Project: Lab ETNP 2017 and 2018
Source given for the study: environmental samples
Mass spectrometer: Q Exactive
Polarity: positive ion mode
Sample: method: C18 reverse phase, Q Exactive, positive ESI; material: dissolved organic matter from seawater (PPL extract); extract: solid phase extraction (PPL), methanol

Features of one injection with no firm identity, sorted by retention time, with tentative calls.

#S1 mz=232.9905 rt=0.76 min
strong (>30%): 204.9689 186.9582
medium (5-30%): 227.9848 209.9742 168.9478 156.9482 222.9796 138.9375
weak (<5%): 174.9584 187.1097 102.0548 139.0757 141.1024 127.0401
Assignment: Likely inorganic or metal-containing ion.

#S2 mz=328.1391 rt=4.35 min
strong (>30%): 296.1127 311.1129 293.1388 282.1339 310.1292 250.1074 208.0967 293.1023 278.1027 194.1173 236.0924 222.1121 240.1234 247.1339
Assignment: Ion C15H22NO7+, likely [M+H]+ of C15H21NO7; structure open.
Peak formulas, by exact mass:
- m/z 194.1173 C11H16NO2+ loss of C4H6O5
- m/z 208.0967 C11H14NO3+ loss of C4H8O4
- m/z 222.1121 C12H16NO3+ loss of C3H6O4
- m/z 236.0924 C12H14NO4+ loss of C3H8O3
- m/z 240.1234 C12H18NO4+ loss of C3H4O3
- m/z 250.1074 C13H16NO4+ loss of C2H6O3
- m/z 278.1027 C14H16NO5+ loss of CH6O2
- m/z 282.1339 C14H20NO5+ loss of CH2O2
- m/z 293.1023 C15H17O6+ loss of H2O + NH3
- m/z 296.1127 C14H18NO6+ loss of CH4O
- m/z 310.1292 C15H20NO6+ loss of H2O
- m/z 311.1129 C15H19O7+ loss of NH3

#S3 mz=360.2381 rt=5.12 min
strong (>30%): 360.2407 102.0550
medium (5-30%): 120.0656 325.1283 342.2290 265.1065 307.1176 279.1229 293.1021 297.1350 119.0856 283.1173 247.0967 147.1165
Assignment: Formula candidates: C18H34NO6+, score 0.71. The first would be C18H33NO6 as [M+H]+. Assuming C18H34NO6+: peaks explained: 147.1165 C11H15+, 120.0656 C4H10NO3+, 119.0856 C9H11+, 102.0550 C4H8NO2+. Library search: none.

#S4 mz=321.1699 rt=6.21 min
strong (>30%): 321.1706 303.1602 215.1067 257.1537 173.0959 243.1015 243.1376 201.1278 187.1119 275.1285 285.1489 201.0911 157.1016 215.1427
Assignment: Ion C18H25O5+, likely [M+H]+ of C18H24O5; structure open.
Peak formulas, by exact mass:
- m/z 157.1016 C12H13+ loss of C6H12O5
- m/z 173.0959 C12H13O+ loss of C6H12O4
- m/z 187.1119 C13H15O+ loss of C5H10O4
- m/z 201.0911 C13H13O2+ loss of C5H12O3
- m/z 201.1278 C14H17O+ loss of C4H8O4
- m/z 215.1067 C14H15O2+ loss of C4H10O3
- m/z 215.1427 C15H19O+ loss of C3H6O4
- m/z 243.1015 C15H15O3+ loss of C3H10O2
- m/z 243.1376 C16H19O2+ loss of C2H6O3
- m/z 257.1537 C17H21O2+ loss of CH2O2 + H2O
- m/z 275.1285 C16H19O4+ loss of C2H6O
- m/z 285.1489 C18H21O3+ loss of 2 H2O
- m/z 321.1706 precursor

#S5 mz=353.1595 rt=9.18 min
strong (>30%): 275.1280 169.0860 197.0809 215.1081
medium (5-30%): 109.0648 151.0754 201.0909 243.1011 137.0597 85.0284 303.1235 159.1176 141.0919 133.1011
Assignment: Ion C18H25O7+, likely [M+H]+ of C18H24O7; structure open.
Peak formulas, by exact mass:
- m/z 85.0284 C4H5O2+
- m/z 109.0648 C7H9O+
- m/z 133.1011 C10H13+
- m/z 137.0597 C8H9O2+
- m/z 141.0919 C8H13O2+
- m/z 151.0754 C9H11O2+
- m/z 159.1176 C12H15+ loss of C6H10O7
- m/z 169.0860 C9H13O3+ loss of C9H12O4
- m/z 197.0809 C10H13O4+ loss of C8H12O3
- m/z 201.0909 C13H13O2+ loss of C5H12O5
- m/z 243.1011 C15H15O3+ loss of C3H10O4
- m/z 275.1280 C16H19O4+ loss of C2H6O3
- m/z 303.1235 C17H19O5+ loss of CH6O2

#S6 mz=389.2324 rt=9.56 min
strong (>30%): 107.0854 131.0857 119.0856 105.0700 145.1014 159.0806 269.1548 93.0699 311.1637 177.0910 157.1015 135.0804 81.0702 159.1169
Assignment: Ion formula probably C23H33O5+.
Peak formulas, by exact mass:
- m/z 81.0702 C6H9+
- m/z 93.0699 C7H9+
- m/z 105.0700 C8H9+
- m/z 107.0854 C8H11+
- m/z 119.0856 C9H11+
- m/z 131.0857 C10H11+
- m/z 135.0804 C9H11O+
- m/z 145.1014 C11H13+
- m/z 157.1015 C12H13+
- m/z 159.0806 C11H11O+
- m/z 159.1169 C12H15+
- m/z 177.0910 C11H13O2+
- m/z 311.1637 C20H23O3+ loss of C3H10O2

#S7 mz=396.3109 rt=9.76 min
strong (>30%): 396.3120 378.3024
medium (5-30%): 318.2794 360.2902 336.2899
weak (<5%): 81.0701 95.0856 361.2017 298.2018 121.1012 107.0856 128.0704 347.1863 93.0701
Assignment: Composition C23H42NO4+; not identified further.

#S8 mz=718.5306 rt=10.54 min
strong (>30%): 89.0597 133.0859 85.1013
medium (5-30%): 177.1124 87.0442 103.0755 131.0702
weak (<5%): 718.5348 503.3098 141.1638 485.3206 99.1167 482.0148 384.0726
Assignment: Tentatively CCCCCCCCCCCOCCOCCOCCOCCOCCOCCOCCOCCOCCOCCOCCOCCO or a related isomer (C35H72O13, [M+NH4]+). Class: Organooxygen compounds.
Ranked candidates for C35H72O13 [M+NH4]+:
- CCCCCCCCCCCOCCOCCOCCOCCOCCOCCOCCOCCOCCOCCOCCOCCO 0.65
- something else 0.35
Peak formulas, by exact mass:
- m/z 85.1013 C6H13+
- m/z 87.0442 C4H7O2+
- m/z 89.0597 C4H9O2+
- m/z 103.0755 C5H11O2+
- m/z 131.0702 C6H11O3+
- m/z 133.0859 C6H13O3+
- m/z 141.1638 C10H21+
- m/z 177.1124 C8H17O4+
- m/z 718.5348 precursor

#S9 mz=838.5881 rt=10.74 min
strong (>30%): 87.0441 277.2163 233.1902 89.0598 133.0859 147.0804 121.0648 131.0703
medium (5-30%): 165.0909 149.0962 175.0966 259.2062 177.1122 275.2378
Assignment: Ion formula probably C43H84NO14+.
Peak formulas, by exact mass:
- m/z 87.0441 C4H7O2+
- m/z 89.0598 C4H9O2+
- m/z 121.0648 C8H9O+
- m/z 131.0703 C6H11O3+
- m/z 133.0859 C6H13O3+
- m/z 147.0804 C10H11O+
- m/z 149.0962 C10H13O+
- m/z 165.0909 C10H13O2+
- m/z 175.0966 C8H15O4+
- m/z 177.1122 C8H17O4+
- m/z 233.1902 C16H25O+
- m/z 259.2062 C18H27O+
- m/z 275.2378 C19H31O+
- m/z 277.2163 C18H29O2+

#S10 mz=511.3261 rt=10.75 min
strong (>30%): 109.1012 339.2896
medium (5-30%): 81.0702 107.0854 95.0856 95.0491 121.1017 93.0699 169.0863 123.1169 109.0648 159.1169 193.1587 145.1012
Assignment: Ion C28H47O8+, likely [M+H]+ of C28H46O8; structure open.
Peak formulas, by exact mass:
- m/z 81.0702 C6H9+
- m/z 93.0699 C7H9+
- m/z 95.0491 C6H7O+
- m/z 95.0856 C7H11+
- m/z 107.0854 C8H11+
- m/z 109.0648 C7H9O+
- m/z 109.1012 C8H13+
- m/z 121.1017 C9H13+
- m/z 123.1169 C9H15+
- m/z 145.1012 C11H13+
- m/z 159.1169 C12H15+
- m/z 169.0863 C9H13O3+
- m/z 193.1587 C13H21O+
- m/z 339.2896 C21H39O3+ loss of C7H8O5

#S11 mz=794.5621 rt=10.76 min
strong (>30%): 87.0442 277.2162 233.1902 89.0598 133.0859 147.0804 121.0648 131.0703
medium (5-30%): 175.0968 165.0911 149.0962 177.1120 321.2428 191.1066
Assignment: Ion C41H80NO13+, likely [M+NH4]+ of C41H76O13; structure open.
Peak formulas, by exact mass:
- m/z 87.0442 C4H7O2+
- m/z 89.0598 C4H9O2+
- m/z 121.0648 C8H9O+
- m/z 131.0703 C6H11O3+
- m/z 133.0859 C6H13O3+
- m/z 147.0804 C10H11O+
- m/z 149.0962 C10H13O+
- m/z 165.0911 C10H13O2+
- m/z 175.0968 C8H15O4+
- m/z 177.1120 C8H17O4+
- m/z 191.1066 C12H15O2+
- m/z 233.1902 C16H25O+
- m/z 277.2162 C18H29O2+
- m/z 321.2428 C20H33O3+

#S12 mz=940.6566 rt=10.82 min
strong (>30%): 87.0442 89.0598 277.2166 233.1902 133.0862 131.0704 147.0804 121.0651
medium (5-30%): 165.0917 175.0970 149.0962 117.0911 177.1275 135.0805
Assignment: Low-mass fragments fit 149.0962 C10H13O+, 135.0805 C9H11O+, 133.0862 C6H13O3+, 131.0704 C6H11O3+, 121.0651 C8H9O+, 117.0911 C6H13O2+, 89.0598 C4H9O2+, 87.0442 C4H7O2+. Commonly read as 133.0862 (polyethylene glycol unit), 89.0598 (polyethylene glycol unit), though other structures fit. No formula scored well. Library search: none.

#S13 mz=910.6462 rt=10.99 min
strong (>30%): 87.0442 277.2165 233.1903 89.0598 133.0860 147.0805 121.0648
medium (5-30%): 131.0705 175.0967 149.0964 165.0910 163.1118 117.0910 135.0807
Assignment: Ion formula probably C47H92NO15+.
Peak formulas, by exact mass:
- m/z 87.0442 C4H7O2+
- m/z 89.0598 C4H9O2+
- m/z 117.0910 C6H13O2+
- m/z 121.0648 C8H9O+
- m/z 131.0705 C6H11O3+
- m/z 133.0860 C6H13O3+
- m/z 135.0807 C9H11O+
- m/z 147.0805 C10H11O+
- m/z 149.0964 C10H13O+
- m/z 163.1118 C11H15O+
- m/z 165.0910 C10H13O2+
- m/z 175.0967 C8H15O4+
- m/z 233.1903 C16H25O+
- m/z 277.2165 C18H29O2+

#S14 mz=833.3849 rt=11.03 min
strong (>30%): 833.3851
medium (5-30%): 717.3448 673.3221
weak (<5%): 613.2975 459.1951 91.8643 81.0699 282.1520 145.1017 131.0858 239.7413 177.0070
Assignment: Low-mass fragments fit 145.1017 C11H13+, 131.0858 C10H11+, 81.0699 C6H9+. No formula scored well. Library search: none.

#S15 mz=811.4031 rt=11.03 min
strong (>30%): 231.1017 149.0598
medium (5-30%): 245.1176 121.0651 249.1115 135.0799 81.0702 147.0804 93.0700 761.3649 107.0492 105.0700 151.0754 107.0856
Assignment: Low-mass fragments fit 151.0754 C9H11O2+, 121.0651 C8H9O+, 107.0856 C8H11+, 107.0492 C7H7O+, 105.0700 C8H9+, 93.0700 C7H9+, 81.0702 C6H9+. No formula scored well. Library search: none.

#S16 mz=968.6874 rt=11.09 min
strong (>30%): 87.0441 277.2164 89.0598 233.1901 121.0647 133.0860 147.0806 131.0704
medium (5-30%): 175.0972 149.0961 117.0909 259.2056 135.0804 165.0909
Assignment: Low-mass fragments fit 149.0961 C10H13O+, 135.0804 C9H11O+, 133.0860 C6H13O3+, 131.0704 C6H11O3+, 121.0647 C8H9O+, 117.0909 C6H13O2+, 89.0598 C4H9O2+, 87.0441 C4H7O2+. Commonly read as 133.0860 (polyethylene glycol unit), 89.0598 (polyethylene glycol unit), though other structures fit. No formula scored well. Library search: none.

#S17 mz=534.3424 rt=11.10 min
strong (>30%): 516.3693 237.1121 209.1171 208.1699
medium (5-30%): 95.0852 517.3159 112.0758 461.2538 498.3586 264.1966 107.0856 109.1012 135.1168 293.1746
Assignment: Ion formula probably C30H48NO7+.
Peak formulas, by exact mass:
- m/z 95.0852 C7H11+
- m/z 107.0856 C8H11+
- m/z 109.1012 C8H13+
- m/z 135.1168 C10H15+
- m/z 208.1699 C13H22NO+
- m/z 209.1171 C12H17O3+
- m/z 237.1121 C13H17O4+
- m/z 264.1966 C16H26NO2+
- m/z 293.1746 C17H25O4+
- m/z 461.2538 C26H37O7+ loss of C4H11N
- m/z 517.3159 C30H45O7+ loss of NH3

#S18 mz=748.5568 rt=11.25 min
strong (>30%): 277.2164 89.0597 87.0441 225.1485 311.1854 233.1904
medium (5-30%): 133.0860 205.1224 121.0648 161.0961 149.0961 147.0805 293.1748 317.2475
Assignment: Ion C40H78NO11+, likely [M+NH4]+ of C40H74O11; structure open.
Peak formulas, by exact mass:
- m/z 87.0441 C4H7O2+
- m/z 121.0648 C8H9O+
- m/z 147.0805 C10H11O+
- m/z 149.0961 C10H13O+
- m/z 161.0961 C11H13O+
- m/z 205.1224 C13H17O2+
- m/z 225.1485 C13H21O3+
- m/z 233.1904 C16H25O+
- m/z 277.2164 C18H29O2+
- m/z 293.1748 C17H25O4+
- m/z 311.1854 C17H27O5+
- m/z 317.2475 C21H33O2+

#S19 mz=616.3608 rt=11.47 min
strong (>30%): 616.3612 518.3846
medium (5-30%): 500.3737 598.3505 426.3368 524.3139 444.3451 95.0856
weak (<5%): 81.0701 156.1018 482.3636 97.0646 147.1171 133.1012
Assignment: Mass differences fit H2O to 598.3505. Formula candidates: C33H55KNO7+, score 0.53. The first would be C33H55NO7 as [M+K]+. Assuming C33H55KNO7+: fragment formulas: 598.3505 C33H53KNO6+, 524.3139 C30H47KNO4+, 518.3846 C31H52NO5+, 500.3737 C31H50NO4+, 482.3636 C31H48NO3+, 426.3368 C28H44NO2+, 156.1018 C8H14NO2+, 147.1171 C11H15+, 133.1012 C10H13+, 97.0646 C6H9O+, 95.0856 C7H11+, 81.0701 C6H9+. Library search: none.

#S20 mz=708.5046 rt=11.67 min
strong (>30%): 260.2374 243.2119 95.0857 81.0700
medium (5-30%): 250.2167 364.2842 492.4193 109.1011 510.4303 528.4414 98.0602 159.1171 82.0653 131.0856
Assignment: Ion C40H70NO9+, likely [M+H]+ of C40H69NO9; structure open.
Peak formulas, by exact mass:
- m/z 81.0700 C6H9+
- m/z 82.0653 C5H8N+
- m/z 95.0857 C7H11+
- m/z 98.0602 C5H8NO+
- m/z 109.1011 C8H13+
- m/z 131.0856 C10H11+
- m/z 159.1171 C12H15+
- m/z 250.2167 C16H28NO+
- m/z 260.2374 C18H30N+
- m/z 364.2842 C22H38NO3+
- m/z 510.4303 C34H56NO2+ loss of C6H14O7
- m/z 528.4414 C34H58NO3+ loss of C6H12O6

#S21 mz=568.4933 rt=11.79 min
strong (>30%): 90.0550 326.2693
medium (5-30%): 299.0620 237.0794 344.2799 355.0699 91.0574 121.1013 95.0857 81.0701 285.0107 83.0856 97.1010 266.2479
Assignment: Ion C34H66NO5+, likely [M+H]+ of C34H65NO5; structure open. Class: Carboxylic acids and derivatives.
Ranked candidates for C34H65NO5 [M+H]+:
- COC(=O)CNC(=O)CC(CCCCCCCCCCC(C)C)OC(=O)CCCCCCCCCCCC(C)C (in silico) 0.08
- CCCCCCCCCCCCCC(CC(=O)NCC(=O)OC)OC(=O)CCCCCCCCCCCC(C)C (in silico) 0.07
- something else 0.85
Peak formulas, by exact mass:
- m/z 81.0701 C6H9+
- m/z 83.0856 C6H11+
- m/z 90.0550 C3H8NO2+
- m/z 95.0857 C7H11+
- m/z 97.1010 C7H13+
- m/z 121.1013 C9H13+
- m/z 266.2479 C17H32NO+
- m/z 326.2693 C19H36NO3+
- m/z 344.2799 C19H38NO4+
